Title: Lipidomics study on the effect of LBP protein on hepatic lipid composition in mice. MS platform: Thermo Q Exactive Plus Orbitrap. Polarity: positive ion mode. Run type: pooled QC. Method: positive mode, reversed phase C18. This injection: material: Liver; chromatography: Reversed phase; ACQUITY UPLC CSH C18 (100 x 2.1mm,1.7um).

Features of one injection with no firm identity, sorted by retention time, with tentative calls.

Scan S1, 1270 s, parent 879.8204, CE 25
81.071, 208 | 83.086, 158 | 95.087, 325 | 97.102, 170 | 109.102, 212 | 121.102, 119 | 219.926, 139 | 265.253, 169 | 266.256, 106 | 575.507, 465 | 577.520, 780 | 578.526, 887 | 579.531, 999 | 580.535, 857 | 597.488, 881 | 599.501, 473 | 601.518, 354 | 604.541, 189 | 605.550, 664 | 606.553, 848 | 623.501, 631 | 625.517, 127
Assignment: Tentative composition C54H107N2O6+. This ion alone may not settle the call. (p = 0.59) The spectrum may be mixed.
Assigned peaks: 81.071 C6H9+; 83.086 C6H11+; 95.087 C7H11+; 97.102 C7H13+; 109.102 C8H13+; 121.102 C9H13+; 577.520 C32H69N2O6+; 580.535 C36H70NO4+; 597.488 C34H65N2O6+; 601.518 C34H69N2O6+; 605.550 C34H73N2O6+; 606.553 C38H72NO4+; 625.517 C36H69N2O6+

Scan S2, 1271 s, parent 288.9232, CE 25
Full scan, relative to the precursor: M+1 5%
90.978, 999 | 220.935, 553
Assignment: Reads as inorganic or metal-containing ion. (p = 0.65)

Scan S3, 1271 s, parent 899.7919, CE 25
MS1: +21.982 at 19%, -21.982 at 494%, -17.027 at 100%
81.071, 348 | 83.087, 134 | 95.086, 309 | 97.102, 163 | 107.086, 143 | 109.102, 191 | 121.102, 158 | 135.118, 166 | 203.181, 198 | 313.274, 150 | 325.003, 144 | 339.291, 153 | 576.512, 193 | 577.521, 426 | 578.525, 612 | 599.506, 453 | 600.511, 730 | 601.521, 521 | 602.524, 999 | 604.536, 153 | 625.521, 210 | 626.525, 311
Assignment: The ion is C57H104NO6+. The selected precursor is its M+1 isotope peak.

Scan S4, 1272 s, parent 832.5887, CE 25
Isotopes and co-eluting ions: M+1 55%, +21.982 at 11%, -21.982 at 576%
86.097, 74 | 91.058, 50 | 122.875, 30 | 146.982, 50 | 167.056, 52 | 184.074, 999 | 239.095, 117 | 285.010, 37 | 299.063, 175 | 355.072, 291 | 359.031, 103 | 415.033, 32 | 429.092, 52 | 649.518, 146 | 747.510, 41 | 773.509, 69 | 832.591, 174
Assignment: C48H83NO8P+; most likely C48H82NO8P as [M+H]+. No structure assigned. Likely class: Glycerophospholipids. This scan alone may not settle the call. (p = 0.92).
Assigned peaks: 86.097 C5H12N+; 184.074 C5H15NO4P+; 239.095 C15H13NO2+•; 832.591 C48H83NO8P+ (precursor)

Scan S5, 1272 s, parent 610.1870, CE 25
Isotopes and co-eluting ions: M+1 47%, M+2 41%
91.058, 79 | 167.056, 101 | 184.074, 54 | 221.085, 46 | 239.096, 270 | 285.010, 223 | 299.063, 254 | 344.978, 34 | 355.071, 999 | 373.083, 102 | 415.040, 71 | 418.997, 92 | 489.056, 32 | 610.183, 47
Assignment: Reads as siloxane background ion. (p = 0.95)

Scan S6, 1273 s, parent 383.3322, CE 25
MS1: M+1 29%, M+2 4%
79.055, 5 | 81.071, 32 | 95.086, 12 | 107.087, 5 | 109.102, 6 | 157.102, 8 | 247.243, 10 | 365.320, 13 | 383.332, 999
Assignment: C27H43O+; most likely C27H42O as [M+H]+. No structure assigned. Likely class: Steroids and steroid derivatives. (p = 0.80).
Possible structures (probability): 3,5-cholestadien-7-one, CC(C)CCCC(C)C1CCC2C3C(=O)C=C4C=CCCC4(C)C3CCC12C as [M+H]+ (51%); CC(C)CCCC(C)C1CCC2C3=CC=C4CC(=O)CCC4(C)C3CCC21C as [M+H]+ (13%); 7-Oxocholesterol, CC(C)CCCC(C)C1CCC2C3C(=O)C=C4CC(O)CCC4(C)C3CCC12C as [M+H-H2O]+ (4%); CC(C)CCCC(C)C1CCC2C3C(C=O)=C4C=CCCC4(C)C3CCC12C as [M+H]+ (4%); other (28%)
Assigned peaks: 79.055 C6H7+; 81.071 C6H9+; 95.086 C7H11+; 107.087 C8H11+; 109.102 C8H13+; 157.102 C12H13+; 247.243 C18H31+; 383.332 C27H43O+ (precursor)

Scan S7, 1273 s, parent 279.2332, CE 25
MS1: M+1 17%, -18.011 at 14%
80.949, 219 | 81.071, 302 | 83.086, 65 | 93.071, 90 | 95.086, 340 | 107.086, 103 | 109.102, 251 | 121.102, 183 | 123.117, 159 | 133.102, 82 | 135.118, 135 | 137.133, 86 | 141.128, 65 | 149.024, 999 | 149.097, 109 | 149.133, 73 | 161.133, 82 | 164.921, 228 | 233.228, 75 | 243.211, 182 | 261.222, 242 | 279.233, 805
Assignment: The ion is C18H31O2+.

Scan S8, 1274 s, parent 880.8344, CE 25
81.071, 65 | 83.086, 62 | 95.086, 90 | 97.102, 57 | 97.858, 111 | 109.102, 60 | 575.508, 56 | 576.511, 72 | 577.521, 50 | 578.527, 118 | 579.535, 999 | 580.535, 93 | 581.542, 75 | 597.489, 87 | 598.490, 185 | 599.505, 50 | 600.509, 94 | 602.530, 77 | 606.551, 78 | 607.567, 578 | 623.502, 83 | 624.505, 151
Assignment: The ion is C55H110NO6+. The spectrum may be mixed.

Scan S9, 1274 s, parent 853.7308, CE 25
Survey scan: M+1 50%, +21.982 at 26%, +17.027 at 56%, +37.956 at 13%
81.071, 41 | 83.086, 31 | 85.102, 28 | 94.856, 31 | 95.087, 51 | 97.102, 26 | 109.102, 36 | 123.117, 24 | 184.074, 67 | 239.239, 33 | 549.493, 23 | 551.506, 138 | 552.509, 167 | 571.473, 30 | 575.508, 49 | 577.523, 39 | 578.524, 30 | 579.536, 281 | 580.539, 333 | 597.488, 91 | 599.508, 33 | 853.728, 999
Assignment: Tentative composition C53H98NaO6+. (p = 0.73).
Assigned peaks: 81.071 C6H9+; 83.086 C6H11+; 85.102 C6H13+; 95.087 C7H11+; 97.102 C7H13+; 109.102 C8H13+; 123.117 C9H15+; 184.074 C9H12O4+•; 239.239 C16H31O+; 549.493 C35H65O4+; 571.473 C35H64NaO4+; 575.508 C37H67O4+; 579.536 C35H72NaO4+; 597.488 C37H66NaO4+; 853.728 C53H98NaO6+ (precursor)

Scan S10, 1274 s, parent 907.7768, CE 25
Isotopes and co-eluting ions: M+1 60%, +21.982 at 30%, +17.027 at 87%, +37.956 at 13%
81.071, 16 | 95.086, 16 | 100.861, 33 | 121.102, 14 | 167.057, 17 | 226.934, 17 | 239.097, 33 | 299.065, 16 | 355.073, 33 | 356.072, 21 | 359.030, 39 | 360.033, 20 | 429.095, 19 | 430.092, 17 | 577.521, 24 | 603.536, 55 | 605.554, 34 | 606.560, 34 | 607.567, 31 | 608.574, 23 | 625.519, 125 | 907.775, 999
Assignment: C57H104NaO6+; most likely C57H104O6 as [M+Na]+. No structure assigned. (p = 0.87).
Assigned peaks: 81.071 C6H9+; 95.086 C7H11+; 121.102 C9H13+; 167.057 C5H11O6+; 577.521 C35H70NaO4+; 603.536 C37H72NaO4+; 607.567 C37H76NaO4+; 625.519 C39H70NaO4+; 907.775 C57H104NaO6+ (precursor)

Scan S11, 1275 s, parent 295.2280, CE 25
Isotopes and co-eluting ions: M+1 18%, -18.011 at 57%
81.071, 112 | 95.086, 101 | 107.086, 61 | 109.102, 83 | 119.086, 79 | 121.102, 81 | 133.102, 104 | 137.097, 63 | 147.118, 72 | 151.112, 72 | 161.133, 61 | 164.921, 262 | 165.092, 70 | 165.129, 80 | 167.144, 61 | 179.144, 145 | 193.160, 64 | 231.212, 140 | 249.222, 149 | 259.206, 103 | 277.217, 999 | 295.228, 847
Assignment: The ion is C18H31O3+.

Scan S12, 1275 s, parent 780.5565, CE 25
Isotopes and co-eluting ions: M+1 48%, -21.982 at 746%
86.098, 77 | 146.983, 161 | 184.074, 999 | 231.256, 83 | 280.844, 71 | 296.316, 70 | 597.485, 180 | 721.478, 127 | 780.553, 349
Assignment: Tentative composition C42H80NNaO8P+. (p = 0.62).
Assigned peaks: 86.098 C5H12N+; 146.983 C2H5NaO4P+; 780.553 C42H80NNaO8P+ (precursor)

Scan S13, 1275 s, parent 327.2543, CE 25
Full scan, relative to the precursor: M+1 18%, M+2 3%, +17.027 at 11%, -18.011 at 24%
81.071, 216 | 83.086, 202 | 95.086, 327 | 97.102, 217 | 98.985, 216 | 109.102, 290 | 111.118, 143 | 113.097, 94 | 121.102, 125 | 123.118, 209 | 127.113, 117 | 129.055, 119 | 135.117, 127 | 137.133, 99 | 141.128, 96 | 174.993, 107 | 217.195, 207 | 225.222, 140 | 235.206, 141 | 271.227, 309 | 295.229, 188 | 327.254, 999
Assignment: The ion is C19H35O4+. This scan alone may not settle the call. (p = 0.95).
Assigned peaks: 81.071 C6H9+; 83.086 C6H11+; 95.086 C7H11+; 97.102 C7H13+; 109.102 C8H13+; 111.118 C8H15+; 113.097 C7H13O+; 121.102 C9H13+; 123.118 C9H15+; 127.113 C8H15O+; 129.055 C6H9O3+; 135.117 C10H15+; 137.133 C10H17+; 295.229 C18H31O3+; 327.254 C19H35O4+ (precursor)

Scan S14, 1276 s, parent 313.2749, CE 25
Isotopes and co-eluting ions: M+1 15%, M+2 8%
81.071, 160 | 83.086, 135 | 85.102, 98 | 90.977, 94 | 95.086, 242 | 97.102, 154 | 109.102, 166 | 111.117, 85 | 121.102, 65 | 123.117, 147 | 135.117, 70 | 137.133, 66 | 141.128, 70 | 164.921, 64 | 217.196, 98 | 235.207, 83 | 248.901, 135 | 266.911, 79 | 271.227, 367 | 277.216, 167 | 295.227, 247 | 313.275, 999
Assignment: The ion is C19H37O3+. May be an in-source fragment. (p = 0.99).
Assigned peaks: 81.071 C6H9+; 83.086 C6H11+; 85.102 C6H13+; 95.086 C7H11+; 97.102 C7H13+; 109.102 C8H13+; 111.117 C8H15+; 121.102 C9H13+; 123.117 C9H15+; 135.117 C10H15+; 137.133 C10H17+; 141.128 C9H17O+; 217.196 C16H25+; 235.207 C16H27O+; 313.275 C19H37O3+ (precursor)

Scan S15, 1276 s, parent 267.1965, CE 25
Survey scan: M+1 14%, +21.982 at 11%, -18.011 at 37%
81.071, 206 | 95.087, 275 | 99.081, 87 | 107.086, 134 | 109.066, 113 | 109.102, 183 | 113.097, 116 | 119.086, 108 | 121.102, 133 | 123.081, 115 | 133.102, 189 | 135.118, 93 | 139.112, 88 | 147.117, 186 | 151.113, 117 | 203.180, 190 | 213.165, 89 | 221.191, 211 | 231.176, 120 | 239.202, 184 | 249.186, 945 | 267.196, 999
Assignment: The ion is C16H27O3+. (p = 1.00).
Assigned peaks: 81.071 C6H9+; 95.087 C7H11+; 99.081 C6H11O+; 107.086 C8H11+; 109.066 C7H9O+; 109.102 C8H13+; 113.097 C7H13O+; 119.086 C9H11+; 121.102 C9H13+; 123.081 C8H11O+; 133.102 C10H13+; 135.118 C10H15+; 139.112 C9H15O+; 147.117 C11H15+; 151.113 C10H15O+; 213.165 C16H21+; 221.191 C15H25O+; 231.176 C16H23O+; 239.202 C15H27O2+; 267.196 C16H27O3+ (precursor)

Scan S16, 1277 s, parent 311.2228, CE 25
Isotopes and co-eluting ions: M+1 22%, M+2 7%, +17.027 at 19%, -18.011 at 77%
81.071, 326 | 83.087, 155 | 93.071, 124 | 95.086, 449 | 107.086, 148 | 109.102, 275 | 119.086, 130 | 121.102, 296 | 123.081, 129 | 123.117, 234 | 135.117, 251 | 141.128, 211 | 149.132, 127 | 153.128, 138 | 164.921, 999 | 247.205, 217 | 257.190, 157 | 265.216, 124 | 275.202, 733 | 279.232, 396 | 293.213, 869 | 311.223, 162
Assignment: The ion is C18H31O4+. (p = 1.00).
Assigned peaks: 81.071 C6H9+; 83.087 C6H11+; 93.071 C7H9+; 95.086 C7H11+; 107.086 C8H11+; 109.102 C8H13+; 119.086 C9H11+; 121.102 C9H13+; 123.081 C8H11O+; 123.117 C9H15+; 135.117 C10H15+; 141.128 C9H17O+; 153.128 C10H17O+; 275.202 C18H27O2+; 293.213 C18H29O3+; 311.223 C18H31O4+ (precursor)

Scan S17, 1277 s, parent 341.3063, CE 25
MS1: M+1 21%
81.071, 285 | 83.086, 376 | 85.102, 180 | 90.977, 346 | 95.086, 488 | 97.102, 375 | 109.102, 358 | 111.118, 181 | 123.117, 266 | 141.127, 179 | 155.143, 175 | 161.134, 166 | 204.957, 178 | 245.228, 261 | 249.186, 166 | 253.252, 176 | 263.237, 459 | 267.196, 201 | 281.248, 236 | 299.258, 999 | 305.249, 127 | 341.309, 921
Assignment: C21H41O3+; most likely C21H40O3 as [M+H]+. No structure assigned. (p = 0.82).
Assigned peaks: 81.071 C6H9+; 83.086 C6H11+; 85.102 C6H13+; 95.086 C7H11+; 97.102 C7H13+; 109.102 C8H13+; 111.118 C8H15+; 123.117 C9H15+; 161.134 C12H17+; 245.228 C18H29+; 341.309 C21H41O3+ (precursor)

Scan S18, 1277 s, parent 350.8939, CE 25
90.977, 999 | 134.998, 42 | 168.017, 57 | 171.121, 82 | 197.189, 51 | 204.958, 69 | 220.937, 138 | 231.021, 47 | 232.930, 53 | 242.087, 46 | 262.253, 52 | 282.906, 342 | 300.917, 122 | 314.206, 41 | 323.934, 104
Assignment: Reads as inorganic or metal-containing ion. (p = 0.80)

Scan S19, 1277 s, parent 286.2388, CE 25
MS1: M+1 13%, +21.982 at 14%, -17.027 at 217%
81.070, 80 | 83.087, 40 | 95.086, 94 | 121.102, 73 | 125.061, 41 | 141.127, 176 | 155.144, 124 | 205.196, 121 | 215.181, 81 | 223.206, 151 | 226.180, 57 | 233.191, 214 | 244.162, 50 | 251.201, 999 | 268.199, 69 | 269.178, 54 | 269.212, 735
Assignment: C16H32NO3+; most likely C16H28O3 as [M+NH4]+. No structure assigned.

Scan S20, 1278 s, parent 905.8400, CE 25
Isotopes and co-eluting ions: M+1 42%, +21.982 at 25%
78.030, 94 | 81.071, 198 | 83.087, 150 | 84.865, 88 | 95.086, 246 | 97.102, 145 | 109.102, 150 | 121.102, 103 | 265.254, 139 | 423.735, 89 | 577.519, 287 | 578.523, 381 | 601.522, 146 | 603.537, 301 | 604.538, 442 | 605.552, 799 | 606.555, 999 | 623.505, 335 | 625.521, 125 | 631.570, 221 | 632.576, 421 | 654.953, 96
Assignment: The ion is C57H110NO6+. The selected precursor is its M+1 isotope peak.

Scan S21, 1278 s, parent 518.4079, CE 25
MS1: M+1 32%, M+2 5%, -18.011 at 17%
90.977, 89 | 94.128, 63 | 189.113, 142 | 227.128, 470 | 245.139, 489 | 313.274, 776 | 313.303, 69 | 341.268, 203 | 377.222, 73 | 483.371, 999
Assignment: Tentative composition C28H56NO7+. The call may need more than this one scan.

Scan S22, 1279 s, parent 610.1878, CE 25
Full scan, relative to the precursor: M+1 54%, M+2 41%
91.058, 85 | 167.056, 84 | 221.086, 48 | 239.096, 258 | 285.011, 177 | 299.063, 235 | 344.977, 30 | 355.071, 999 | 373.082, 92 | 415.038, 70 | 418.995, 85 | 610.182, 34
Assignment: Reads as siloxane background ion. (p = 0.95)
